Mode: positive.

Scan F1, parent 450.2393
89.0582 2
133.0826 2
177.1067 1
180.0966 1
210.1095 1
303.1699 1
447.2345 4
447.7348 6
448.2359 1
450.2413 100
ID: Ion formula probably C26H32N3O4+. This ion alone may not settle the call. Observed at 3.9 min.

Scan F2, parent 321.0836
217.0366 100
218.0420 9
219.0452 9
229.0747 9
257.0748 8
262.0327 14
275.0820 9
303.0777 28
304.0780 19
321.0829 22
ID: Likely metal adduct ion. Confidence 0.70. Observed at 4.0 min.

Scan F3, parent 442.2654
72.0794 9 C4H10N+
107.0483 14 C7H7O+
149.0569 7 C4H9N2O4+
205.1330 18 C12H17N2O+
206.1148 100 C7H16N3O4+
207.1177 11
276.2011 7
277.1896 7 C16H25N2O2+
425.2419 5 C25H33N2O4+ (loss of NH3)
442.2677 15 C25H36N3O4+ precursor
ID: C25H36N3O4+; most likely C25H35N3O4 as [M+H]+. No structure assigned. Confidence 0.87. Observed at 3.5 min.
Ranked candidates for C25H35N3O4 [M+H]+: NCCCCN(CCCNC(=O)CCc1ccc(O)cc1)C(=O)CCc1ccc(O)cc1 (in silico) (11%); O=C(CCc1ccc(O)cc1)NCCCCNCCCNC(=O)CCc1ccc(O)cc1 (in silico) (5%); none of these (84%)

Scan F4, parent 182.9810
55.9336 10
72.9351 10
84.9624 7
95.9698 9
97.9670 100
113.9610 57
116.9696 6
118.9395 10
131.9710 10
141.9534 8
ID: Likely inorganic or metal-containing ion. Confidence 0.80. Observed at 1.2 min.

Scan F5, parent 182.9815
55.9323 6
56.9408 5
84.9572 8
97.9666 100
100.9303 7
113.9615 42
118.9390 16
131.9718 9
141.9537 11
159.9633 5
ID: Likely inorganic or metal-containing ion. Confidence 0.80. Observed at 1.3 min.

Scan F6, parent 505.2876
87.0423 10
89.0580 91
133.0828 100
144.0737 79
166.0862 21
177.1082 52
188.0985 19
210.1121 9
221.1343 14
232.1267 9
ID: Composition C21H45O13+; not identified further. Some main peaks are unassigned, so the spectrum may be mixed. Observed at 4.0 min.

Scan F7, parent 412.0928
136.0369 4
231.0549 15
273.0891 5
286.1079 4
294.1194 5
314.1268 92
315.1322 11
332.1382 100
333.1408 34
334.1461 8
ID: Likely sulfociprofloxacin, O=C(O)c1cn(C2CC2)c2cc(N3CCN(S(=O)(=O)O)CC3)c(F)cc2c1=O (C17H18FN3O6S, [M+H]+). Observed at 3.8 min.

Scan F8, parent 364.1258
84.0790 9 C5H10N+
190.0507 35
205.0351 9
217.0384 13
218.0455 21
244.0593 8
288.1141 16 C15H15FN3O2+ (loss of C2H4O3)
346.1165 100 C17H17FN3O4+ (loss of H2O)
347.1227 13
364.1284 35 C17H19FN3O5+ precursor
ID: C17H19FN3O5+; most likely C17H18FN3O5 as [M+H]+. No structure assigned. Class: Quinolines and derivatives. Confidence 0.88. Observed at 3.4 min.

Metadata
Source: Homo sapiens
Acquired on: maXis
Study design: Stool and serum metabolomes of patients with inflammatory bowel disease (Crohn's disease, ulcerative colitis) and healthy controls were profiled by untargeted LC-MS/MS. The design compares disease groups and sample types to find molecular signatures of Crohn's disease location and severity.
Clinical group: inflammatory bowel disease
Material: feces
Dataset: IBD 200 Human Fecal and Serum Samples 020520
